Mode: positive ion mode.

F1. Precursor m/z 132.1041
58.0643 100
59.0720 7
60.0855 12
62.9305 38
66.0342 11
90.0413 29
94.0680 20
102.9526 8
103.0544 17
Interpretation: No confident match or formula. tR 5.9 min.

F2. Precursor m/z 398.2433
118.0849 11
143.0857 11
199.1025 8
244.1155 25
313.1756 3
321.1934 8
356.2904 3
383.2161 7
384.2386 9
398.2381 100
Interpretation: Tentative composition C21H33N3NaO3+. This ion alone may not settle the call. tR 5.9 min.

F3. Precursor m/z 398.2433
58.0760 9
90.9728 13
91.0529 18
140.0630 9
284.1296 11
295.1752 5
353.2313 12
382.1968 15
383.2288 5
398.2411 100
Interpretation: Tentative composition C21H33N3NaO3+. This ion alone may not settle the call. tR 6.0 min.

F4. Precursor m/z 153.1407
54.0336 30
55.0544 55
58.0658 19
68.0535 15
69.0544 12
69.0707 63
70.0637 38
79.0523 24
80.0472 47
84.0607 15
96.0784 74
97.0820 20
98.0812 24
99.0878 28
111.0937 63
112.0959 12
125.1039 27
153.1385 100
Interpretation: Precursor loses C3H6 to 111.0937. Low-mass fragments fit 69.0707 C5H9+, 58.0658 C3H8N+, 55.0544 C4H7+. tR 6.0 min.

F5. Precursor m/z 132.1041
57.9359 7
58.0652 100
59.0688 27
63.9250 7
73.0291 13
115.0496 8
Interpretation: Low-mass fragments fit 73.0291 C3H5O2+. tR 6.0 min.

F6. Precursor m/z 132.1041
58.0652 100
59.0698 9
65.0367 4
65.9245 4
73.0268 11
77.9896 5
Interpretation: No confident match or formula. tR 6.1 min.

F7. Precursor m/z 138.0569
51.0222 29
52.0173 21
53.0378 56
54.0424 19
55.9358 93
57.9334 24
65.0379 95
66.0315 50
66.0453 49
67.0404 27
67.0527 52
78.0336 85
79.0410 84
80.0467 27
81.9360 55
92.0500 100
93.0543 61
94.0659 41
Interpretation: Low-mass fragments fit 94.0659 C6H8N+, 92.0500 C6H6N+. tR 6.1 min.

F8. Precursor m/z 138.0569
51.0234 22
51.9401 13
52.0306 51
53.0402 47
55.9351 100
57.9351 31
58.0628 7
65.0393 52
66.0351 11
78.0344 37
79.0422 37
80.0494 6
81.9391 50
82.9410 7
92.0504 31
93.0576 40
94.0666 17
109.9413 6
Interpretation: Precursor loses CO2 to 94.0666. Low-mass fragments fit 92.0504 C6H6N+, 78.0344 C5H4N+, 66.0351 C4H4N+, 65.0393 C5H5+, 51.0234 C4H3+. tR 6.1 min.

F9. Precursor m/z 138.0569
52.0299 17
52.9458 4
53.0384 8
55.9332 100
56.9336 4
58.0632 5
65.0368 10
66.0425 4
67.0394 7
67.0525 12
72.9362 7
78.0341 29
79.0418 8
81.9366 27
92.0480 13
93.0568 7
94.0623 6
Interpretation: Low-mass fragments fit 78.0341 C5H4N+. tR 6.1 min.

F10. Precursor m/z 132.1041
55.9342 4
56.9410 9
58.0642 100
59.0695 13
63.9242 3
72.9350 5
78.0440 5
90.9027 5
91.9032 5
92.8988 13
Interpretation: Likely formula C6H13NO2 ([M+H]+, ion C6H14NO2+). Confidence 0.80. tR 6.1 min.
Assigned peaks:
58.0642: C3H8N+

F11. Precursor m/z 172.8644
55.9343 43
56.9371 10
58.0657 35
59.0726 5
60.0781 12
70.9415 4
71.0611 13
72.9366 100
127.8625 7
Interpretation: Reads as inorganic or metal-containing ion. Confidence 0.80. tR 6.1 min.

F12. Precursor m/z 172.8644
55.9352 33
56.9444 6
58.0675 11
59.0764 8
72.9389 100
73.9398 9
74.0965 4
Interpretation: Reads as inorganic or metal-containing ion. Confidence 0.80. tR 6.1 min.

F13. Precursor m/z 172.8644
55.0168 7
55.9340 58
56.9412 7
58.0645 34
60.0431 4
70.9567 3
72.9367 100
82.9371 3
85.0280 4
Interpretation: Reads as inorganic or metal-containing ion. Confidence 0.80. tR 6.1 min.

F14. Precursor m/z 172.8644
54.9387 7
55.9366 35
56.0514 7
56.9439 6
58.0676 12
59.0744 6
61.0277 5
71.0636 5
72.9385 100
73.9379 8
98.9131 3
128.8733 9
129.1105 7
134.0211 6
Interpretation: Reads as inorganic or metal-containing ion. Confidence 0.80. tR 6.2 min.

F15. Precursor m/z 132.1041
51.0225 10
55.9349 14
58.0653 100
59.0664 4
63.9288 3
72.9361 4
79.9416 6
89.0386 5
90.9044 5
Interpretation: Likely formula C6H13NO2 ([M+H]+, ion C6H14NO2+). Confidence 0.81. tR 6.2 min.
Assigned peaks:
58.0653: C3H8N+
51.0225: C4H3+

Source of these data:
Source given for the study: Marine sponges, algae and tunicates
Study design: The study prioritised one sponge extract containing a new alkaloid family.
Method: UPLC-QTOF MS/MS, Agilent 6545
Extract: n-BuOH partition of EtOH extract
Material: marine sponge n-BuOH extract
Data set: Marine Specimens Lab
